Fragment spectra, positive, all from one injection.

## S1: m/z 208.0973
93.0707 : 11 = C7H9+; 119.0498 : 11 = C8H7O+ (C3H7NO2 lost); 121.0654 : 10 = C8H9O+ (C3H5NO2 lost); 147.0445 : 100 = C9H7O2+ (C2H7NO lost); 148.0480 : 13; 149.0602 : 12 = C9H9O2+ (C2H5NO lost)
149.0966 : 11 = C10H13O+ (CHNO2 lost); 190.0868 : 26 = C11H12NO2+ (H2O lost); 191.0822 : 12; 208.0970 : 35 = precursor
-> [M+H]+ of C11H13NO3; best candidate, uncertain: NCCOC(=O)C=Cc1ccc(O)cc1. RT 326 s.
Candidates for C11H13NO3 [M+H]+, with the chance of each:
NCCOC(=O)C=Cc1ccc(O)cc1: 61%
N-(2-hydroxyethyl)-3-(4-hydroxyphenyl)prop-2-enamide, O=C(C=Cc1ccc(O)cc1)NCCO: 9%
other: 30%

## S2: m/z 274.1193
87.0445 : 6 = C4H7O2+; 107.0498 : 7 = C7H7O+; 133.0653 : 20 = C9H9O+; 156.0810 : 8 = C11H10N+; 169.0763 : 43 = C11H9N2+; 184.0764 : 17 = C12H10NO+ (C2H6N2O2 lost)
188.0709 : 14 = C11H10NO2+ (C3H6N2O lost); 215.0823 : 100 = C12H11N2O2+ (C2H5NO lost); 216.0855 : 20; 257.1285 : 6
-> Best ion formula, uncertain: C14H16N3O3+. This ion alone may not settle the call. RT 327 s.

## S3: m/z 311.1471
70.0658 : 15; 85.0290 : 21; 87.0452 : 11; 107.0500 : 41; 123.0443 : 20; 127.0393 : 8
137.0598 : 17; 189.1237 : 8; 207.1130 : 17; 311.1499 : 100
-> Fragments with one fitting formula: 127.0393 C6H7O3+, 107.0500 C7H7O+, 85.0290 C4H5O2+, 70.0658 C4H8N+. Possible markers: 70.0658 (proline immonium). RT 327 s.

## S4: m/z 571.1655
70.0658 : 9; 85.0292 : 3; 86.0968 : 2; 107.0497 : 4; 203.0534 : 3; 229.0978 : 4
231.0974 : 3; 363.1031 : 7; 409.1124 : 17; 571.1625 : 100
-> Fragments with one fitting formula: 107.0497 C7H7O+, 86.0968 C5H12N+, 85.0292 C4H5O2+, 70.0658 C4H8N+. Possible markers: 70.0658 (proline immonium). RT 331 s.

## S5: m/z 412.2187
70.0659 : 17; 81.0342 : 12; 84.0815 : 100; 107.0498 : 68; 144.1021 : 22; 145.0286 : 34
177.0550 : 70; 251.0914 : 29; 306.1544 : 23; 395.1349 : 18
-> Fragments with one fitting formula: 107.0498 C7H7O+, 84.0815 C5H10N+, 81.0342 C5H5O+, 70.0659 C4H8N+. Possible markers: 84.0815 (lysine or pipecolate immonium), 70.0659 (proline immonium). RT 337 s.

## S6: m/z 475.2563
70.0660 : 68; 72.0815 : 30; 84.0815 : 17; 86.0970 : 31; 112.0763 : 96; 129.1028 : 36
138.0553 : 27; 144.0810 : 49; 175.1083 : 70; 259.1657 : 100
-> Fragments with one fitting formula: 138.0553 C7H8NO2+, 129.1028 C6H13N2O+, 112.0763 C6H10NO+, 86.0970 C5H12N+, 84.0815 C5H10N+, 72.0815 C4H10N+, 70.0660 C4H8N+. Possible markers: 86.0970 (leucine or isoleucine immonium), 84.0815 (lysine or pipecolate immonium), 70.0660 (proline immonium). RT 341 s.

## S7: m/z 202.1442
79.0540 : 6 = C6H7+; 81.0696 : 15 = C6H9+; 93.0706 : 10 = C7H9+; 121.1016 : 7 = C9H13+ (CH7NO3 lost); 138.1282 : 8 = C9H16N+ (CH2O2 + H2O lost); 166.1232 : 43 = C10H16NO+ (2 H2O lost)
167.1266 : 9; 184.1338 : 100 = C10H18NO2+ (H2O lost); 185.1373 : 18; 202.1444 : 23 = precursor
-> Likely formula C10H19NO3 ([M+H]+, ion C10H20NO3+). RT 352 s.
Candidates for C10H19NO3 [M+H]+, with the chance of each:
10-amino-9-oxodecanoic acid, NCC(=O)CCCCCCCC(=O)O: 10%
other: 90%

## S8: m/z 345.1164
72.0816 : 13; 107.0498 : 100 = C7H7O+; 131.0497 : 20 = C9H7O+; 191.0708 : 28 = C11H11O3+; 270.0891 : 8; 285.1125 : 10
299.0920 : 9; 313.1078 : 40; 314.1127 : 12; 327.1344 : 17
-> Likely formula C13H22O9 ([M+Na]+, ion C13H22NaO9+). This ion alone may not settle the call. RT 353 s.

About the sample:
Species: Cyrtopodium glutiniferum
Mass spectrometer: Q Exactive Plus
Study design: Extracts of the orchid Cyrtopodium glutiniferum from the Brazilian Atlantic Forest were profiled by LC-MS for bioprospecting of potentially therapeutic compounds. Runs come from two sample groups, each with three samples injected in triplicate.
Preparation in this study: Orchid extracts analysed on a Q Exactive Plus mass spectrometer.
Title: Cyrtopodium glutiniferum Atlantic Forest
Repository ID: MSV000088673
